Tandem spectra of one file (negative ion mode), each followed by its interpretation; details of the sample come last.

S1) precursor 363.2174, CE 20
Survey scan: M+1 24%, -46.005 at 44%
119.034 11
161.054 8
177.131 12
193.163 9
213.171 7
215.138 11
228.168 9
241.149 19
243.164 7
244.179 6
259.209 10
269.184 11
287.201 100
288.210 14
Tentative composition C21H31O5-. (p = 0.85). RT = 1.1 min.
Peak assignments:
288.210 = C19H28O2-•
287.201 = C19H27O2- (C2H4O3 lost)
119.034 = C4H7O4-

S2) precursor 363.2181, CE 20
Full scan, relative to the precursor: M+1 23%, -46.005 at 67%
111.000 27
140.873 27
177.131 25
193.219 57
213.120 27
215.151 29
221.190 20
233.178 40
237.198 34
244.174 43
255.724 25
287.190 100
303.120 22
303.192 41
Tentative composition C21H31O5-. Some main peaks are unassigned, so the spectrum may be mixed. RT = 1.0 min

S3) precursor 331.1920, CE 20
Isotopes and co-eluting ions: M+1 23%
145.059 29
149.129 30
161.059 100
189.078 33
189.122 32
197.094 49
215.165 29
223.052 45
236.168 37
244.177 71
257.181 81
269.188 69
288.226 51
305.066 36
Small ions: 149.129 C6H17N2O2-. No formula scored well. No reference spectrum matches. RT = 1.1 min

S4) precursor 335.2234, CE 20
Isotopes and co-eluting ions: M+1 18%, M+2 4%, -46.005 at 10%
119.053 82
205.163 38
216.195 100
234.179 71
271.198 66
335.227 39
Tentative composition C20H31O4-. Some main peaks are unassigned, so the spectrum may be mixed. RT = 1.1 min

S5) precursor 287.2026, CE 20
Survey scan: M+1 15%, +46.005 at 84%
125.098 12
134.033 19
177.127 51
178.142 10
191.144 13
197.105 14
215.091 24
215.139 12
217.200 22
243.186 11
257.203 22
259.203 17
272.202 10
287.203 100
Tentative composition C19H27O2-. RT = 1.1 min

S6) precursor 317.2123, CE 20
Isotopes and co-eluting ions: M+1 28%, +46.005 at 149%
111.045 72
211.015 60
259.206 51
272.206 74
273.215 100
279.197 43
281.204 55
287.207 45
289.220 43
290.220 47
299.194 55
Tentative composition C20H29O3-. Some main peaks are unassigned, so the spectrum may be mixed. RT = 1.0 min

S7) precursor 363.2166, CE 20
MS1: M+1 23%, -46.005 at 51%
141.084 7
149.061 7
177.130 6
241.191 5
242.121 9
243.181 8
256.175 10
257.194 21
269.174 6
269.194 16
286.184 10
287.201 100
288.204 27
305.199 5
Tentative composition C21H31O5-. (p = 0.81). RT = 1.1 min.
Peak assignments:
287.201 = C19H27O2- (C2H4O3 lost)
269.174 = C15H25O4- (C6H6O lost)
149.061 = C9H9O2-

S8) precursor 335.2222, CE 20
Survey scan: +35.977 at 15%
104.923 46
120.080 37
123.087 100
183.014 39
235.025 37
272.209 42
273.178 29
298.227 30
Tentative composition C20H31O4-. Some main peaks are unassigned, so the spectrum may be mixed. RT = 1.1 min

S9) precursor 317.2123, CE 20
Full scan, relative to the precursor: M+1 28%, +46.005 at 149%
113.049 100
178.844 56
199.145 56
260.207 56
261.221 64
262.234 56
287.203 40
Tentative composition C20H29O3-. Some main peaks are unassigned, so the spectrum may be mixed. RT = 1.1 min

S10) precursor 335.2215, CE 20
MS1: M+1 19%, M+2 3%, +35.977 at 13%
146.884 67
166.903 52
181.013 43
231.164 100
Tentative composition C20H31O4-. This scan alone may not settle the call. Some main peaks are unassigned, so the spectrum may be mixed. RT = 1.1 min

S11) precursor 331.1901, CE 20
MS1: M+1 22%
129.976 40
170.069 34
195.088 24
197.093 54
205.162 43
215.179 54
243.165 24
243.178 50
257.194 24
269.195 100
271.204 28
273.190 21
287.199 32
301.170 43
Tentative composition C20H27O4-. This scan alone may not settle the call. Some main peaks are unassigned, so the spectrum may be mixed. RT = 1.1 min

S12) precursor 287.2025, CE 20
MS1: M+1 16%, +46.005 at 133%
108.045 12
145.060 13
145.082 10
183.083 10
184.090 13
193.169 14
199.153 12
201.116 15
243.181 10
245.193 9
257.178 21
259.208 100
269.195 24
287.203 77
Tentative composition C19H27O2-. RT = 1.1 min

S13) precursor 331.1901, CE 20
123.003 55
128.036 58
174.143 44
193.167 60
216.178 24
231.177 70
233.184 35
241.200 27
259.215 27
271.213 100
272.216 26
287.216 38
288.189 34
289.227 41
Tentative composition C20H27O4-. This scan alone may not settle the call. Some main peaks are unassigned, so the spectrum may be mixed. RT = 1.0 min

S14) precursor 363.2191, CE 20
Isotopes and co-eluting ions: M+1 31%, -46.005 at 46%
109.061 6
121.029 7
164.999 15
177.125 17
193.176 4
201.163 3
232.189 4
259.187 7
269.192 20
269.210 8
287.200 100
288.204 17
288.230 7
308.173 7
Tentative composition C21H31O5-. (p = 0.80). RT = 1.1 min.
Peak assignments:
287.200 = C19H27O2- (C2H4O3 lost)
269.192 = C19H25O- (C2H6O4 lost)
121.029 = C7H5O2-

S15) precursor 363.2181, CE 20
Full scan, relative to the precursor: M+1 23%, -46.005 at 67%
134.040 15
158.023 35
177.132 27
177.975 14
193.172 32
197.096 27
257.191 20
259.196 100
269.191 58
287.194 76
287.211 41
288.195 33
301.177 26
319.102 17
Tentative composition C21H31O5-. Some main peaks are unassigned, so the spectrum may be mixed. RT = 1.1 min

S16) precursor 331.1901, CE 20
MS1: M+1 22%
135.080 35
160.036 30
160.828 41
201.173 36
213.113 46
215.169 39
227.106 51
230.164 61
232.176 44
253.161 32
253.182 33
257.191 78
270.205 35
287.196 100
Tentative composition C20H27O4-. This scan alone may not settle the call. RT = 1.1 min

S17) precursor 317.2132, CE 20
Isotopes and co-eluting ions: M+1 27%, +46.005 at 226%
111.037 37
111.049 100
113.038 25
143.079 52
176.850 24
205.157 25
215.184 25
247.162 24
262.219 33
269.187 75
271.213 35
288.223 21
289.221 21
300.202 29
Tentative composition C20H29O3-. Some main peaks are unassigned, so the spectrum may be mixed. RT = 1.1 min

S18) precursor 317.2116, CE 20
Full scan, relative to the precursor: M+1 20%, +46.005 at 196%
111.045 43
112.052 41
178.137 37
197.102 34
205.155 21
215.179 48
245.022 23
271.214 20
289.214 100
Tentative composition C20H29O3-. RT = 1.1 min

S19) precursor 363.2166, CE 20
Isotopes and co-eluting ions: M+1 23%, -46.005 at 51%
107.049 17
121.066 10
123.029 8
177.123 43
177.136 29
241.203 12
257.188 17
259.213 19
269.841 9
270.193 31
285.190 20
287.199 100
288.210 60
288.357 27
Tentative composition C21H31O5-. RT = 1.1 min

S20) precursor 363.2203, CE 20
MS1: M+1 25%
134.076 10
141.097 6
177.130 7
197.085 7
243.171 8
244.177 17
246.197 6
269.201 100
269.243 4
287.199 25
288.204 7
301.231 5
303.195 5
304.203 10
Tentative composition C21H31O5-. This scan alone may not settle the call. Some main peaks are unassigned, so the spectrum may be mixed. RT = 1.0 min

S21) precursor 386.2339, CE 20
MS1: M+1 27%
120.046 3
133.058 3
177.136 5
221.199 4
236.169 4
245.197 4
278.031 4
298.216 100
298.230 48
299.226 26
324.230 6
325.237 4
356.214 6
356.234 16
Ranked ion formulas (unconfirmed): C23H32NO4- (65% of fragment height). The first would be C23H33NO4 as [M-H]-. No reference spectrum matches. RT = 1.1 min

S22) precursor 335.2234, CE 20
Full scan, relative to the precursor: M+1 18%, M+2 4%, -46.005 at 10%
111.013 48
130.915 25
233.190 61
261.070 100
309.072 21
Tentative composition C20H31O4-. Some main peaks are unassigned, so the spectrum may be mixed. RT = 1.1 min

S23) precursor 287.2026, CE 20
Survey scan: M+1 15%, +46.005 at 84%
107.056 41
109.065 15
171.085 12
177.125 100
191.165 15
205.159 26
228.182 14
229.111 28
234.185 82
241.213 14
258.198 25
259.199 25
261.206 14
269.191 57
Tentative composition C19H27O2-. Some main peaks are unassigned, so the spectrum may be mixed. RT = 1.1 min

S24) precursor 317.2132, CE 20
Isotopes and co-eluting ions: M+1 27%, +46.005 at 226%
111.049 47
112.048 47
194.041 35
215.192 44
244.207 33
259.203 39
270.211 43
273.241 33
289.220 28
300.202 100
The ion is C20H29O3-. This scan alone may not settle the call. Some main peaks are unassigned, so the spectrum may be mixed. RT = 1.1 min

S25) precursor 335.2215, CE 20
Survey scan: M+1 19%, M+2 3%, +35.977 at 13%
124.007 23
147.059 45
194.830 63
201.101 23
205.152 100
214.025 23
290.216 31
Tentative composition C20H31O4-. This scan alone may not settle the call. Some main peaks are unassigned, so the spectrum may be mixed. RT = 1.1 min

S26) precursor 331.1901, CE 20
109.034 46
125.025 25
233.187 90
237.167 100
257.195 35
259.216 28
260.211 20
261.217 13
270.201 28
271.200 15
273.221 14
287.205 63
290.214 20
Tentative composition C20H27O4-. This scan alone may not settle the call. Some main peaks are unassigned, so the spectrum may be mixed. RT = 1.0 min

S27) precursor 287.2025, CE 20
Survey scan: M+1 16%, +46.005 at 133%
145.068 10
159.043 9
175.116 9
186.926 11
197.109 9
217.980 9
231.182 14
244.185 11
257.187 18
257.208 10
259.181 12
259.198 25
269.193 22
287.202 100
Tentative composition C19H27O2-. RT = 1.1 min

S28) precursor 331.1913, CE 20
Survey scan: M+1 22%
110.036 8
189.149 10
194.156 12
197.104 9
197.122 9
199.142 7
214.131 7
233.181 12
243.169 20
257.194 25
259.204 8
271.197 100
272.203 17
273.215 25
Tentative composition C20H27O4-. Some main peaks are unassigned, so the spectrum may be mixed. RT = 1.1 min

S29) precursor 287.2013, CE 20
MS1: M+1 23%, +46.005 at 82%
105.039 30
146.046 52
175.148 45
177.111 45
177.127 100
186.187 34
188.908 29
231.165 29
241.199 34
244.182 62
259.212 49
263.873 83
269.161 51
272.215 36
No formula scored well. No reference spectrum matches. RT = 1.1 min

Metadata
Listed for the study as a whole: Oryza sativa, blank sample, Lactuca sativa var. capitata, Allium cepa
Acquired on: Waters Xevo G2 Q-Tof
Sample metadata: organism: Zingiber mioga; tissue: spike inflorescence
Project: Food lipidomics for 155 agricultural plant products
